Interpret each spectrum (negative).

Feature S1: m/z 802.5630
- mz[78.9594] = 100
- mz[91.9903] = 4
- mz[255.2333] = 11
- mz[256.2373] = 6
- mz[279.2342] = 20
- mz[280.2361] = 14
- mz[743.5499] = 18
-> Likely formula C42H80NO8P ([M+HCOO]-, ion C43H81NO10P-). This scan alone may not settle the call. RT = 8.3 min Energy setting: 53.
Fragment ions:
743.5499 C41H78NO8P-•
279.2342 C18H31O2-
255.2333 C16H31O2-
78.9594 O3P-

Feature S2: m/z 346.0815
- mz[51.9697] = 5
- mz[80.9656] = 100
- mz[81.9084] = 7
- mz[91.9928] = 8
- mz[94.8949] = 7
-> Formula candidates: C10H20NO10S- 0.08. RT = 8.0 min Energy setting: 53.

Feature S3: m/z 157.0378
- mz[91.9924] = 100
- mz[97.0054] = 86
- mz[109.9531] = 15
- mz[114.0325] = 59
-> Ion formula probably C4H5N4O3-. Much of the strong signal is not assigned to this ion. RT = 8.4 min Energy setting: 53.

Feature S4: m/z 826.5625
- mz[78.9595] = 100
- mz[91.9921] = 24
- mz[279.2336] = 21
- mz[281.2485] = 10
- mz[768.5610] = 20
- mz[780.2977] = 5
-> Ion formula probably C45H81NO10P-. This scan alone may not settle the call. RT = 8.2 min Energy setting: 53.
Fragment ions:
281.2485 C18H33O2-
279.2336 C18H31O2-
78.9595 O3P-

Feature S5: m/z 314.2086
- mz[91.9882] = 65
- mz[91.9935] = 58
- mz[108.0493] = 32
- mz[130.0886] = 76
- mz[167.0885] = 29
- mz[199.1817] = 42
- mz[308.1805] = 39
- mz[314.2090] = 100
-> Ion formula probably C15H28N3O4-. This scan alone may not settle the call. Much of the strong signal is not assigned to this ion. RT = 8.0 min Energy setting: 53.

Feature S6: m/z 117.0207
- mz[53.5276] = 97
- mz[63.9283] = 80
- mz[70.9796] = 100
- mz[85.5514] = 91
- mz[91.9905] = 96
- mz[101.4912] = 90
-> Ion formula C5HN4-; adduct and structure open. Another ion of the same compound would help confirm this. Much of the strong signal is not assigned to this ion. RT = 8.3 min Energy setting: 53.

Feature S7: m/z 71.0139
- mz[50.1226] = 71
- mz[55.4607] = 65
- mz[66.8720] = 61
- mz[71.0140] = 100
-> Ion formula C3H3O2-; adduct and structure open. This scan alone may not settle the call. Much of the strong signal is not assigned to this ion. RT = 8.3 min Energy setting: 53.

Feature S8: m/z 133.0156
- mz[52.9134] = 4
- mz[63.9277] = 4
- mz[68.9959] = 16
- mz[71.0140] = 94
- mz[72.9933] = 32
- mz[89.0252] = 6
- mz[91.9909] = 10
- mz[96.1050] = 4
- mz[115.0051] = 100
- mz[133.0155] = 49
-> Ion formula probably C5HN4O-. This scan alone may not settle the call. RT = 8.2 min Energy setting: 53.

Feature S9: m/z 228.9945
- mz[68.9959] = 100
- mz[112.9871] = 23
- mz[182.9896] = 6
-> Ion formula probably C4H3F6O4-. RT = 8.2 min Energy setting: 53.
Fragment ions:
182.9896 C3HF6O2- (loss of CH2O2)
68.9959 CF3-

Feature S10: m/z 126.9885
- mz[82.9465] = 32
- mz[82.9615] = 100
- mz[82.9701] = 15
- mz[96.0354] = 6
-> Likely inorganic or metal-containing ion. The spectrum may be mixed. RT = 8.1 min Energy setting: 53.

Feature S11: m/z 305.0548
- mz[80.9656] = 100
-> Formula candidates: C8H17O10S- 0.47. RT = 8.0 min Energy setting: 53.

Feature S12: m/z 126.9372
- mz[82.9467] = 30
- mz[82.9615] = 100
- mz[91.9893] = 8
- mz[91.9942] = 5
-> Likely inorganic or metal-containing ion. The spectrum may be mixed. RT = 8.0 min Energy setting: 53.

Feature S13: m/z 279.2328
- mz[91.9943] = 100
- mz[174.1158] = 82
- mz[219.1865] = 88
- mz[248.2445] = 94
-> Ion formula probably C18H31O2-. Possibly formed in the source. Much of the strong signal is not assigned to this ion. RT = 8.2 min Energy setting: 53.

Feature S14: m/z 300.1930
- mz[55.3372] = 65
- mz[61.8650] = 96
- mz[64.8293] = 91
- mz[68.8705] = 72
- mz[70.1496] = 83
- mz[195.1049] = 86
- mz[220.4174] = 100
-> Ion formula C14H26N3O4-; adduct and structure open. This scan alone may not settle the call. Much of the strong signal is not assigned to this ion. RT = 8.2 min Energy setting: 53.

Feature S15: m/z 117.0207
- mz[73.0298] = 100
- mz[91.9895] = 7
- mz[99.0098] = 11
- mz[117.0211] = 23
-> Ion formula probably C5HN4-. Another ion of the same compound would help confirm this. RT = 8.4 min Energy setting: 53.

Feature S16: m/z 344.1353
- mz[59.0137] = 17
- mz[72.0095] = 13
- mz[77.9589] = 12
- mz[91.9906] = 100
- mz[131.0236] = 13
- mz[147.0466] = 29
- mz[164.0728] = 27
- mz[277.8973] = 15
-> Ion formula probably C15H22NO8-. RT = 8.3 min Energy setting: 53.
Fragment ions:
164.0728 C9H10NO2-
72.0095 C2H2NO2-
59.0137 C2H3O2-
Possible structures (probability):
O=C(O)C(Cc1ccccc1)NC(O)C(O)C(O)C(O)C(O)CO as [M-H]-, p=0.11
COc1cccc(NC2C(O)C(CO)OC(OC)C2O)c1 as [M+HCOO]-, p=0.05
COc1ccc(NC2C(O)C(CO)OC(OC)C2O)cc1 as [M+HCOO]-, p=0.03
something else, p=0.81

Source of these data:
Species: Mus musculus
Mass spectrometer: Thermo Q Exactive Orbitrap
Time: 4 h after injection
Treatment: vehicle (saline)
Material: duodenum intestinal content
Run details: chromatography: HILIC; Merck SeQuant ZIC-HILIC (150 x 2.1 mm, 5 µm); sample source: Intestinal content; treatment group: Vehicle
Project: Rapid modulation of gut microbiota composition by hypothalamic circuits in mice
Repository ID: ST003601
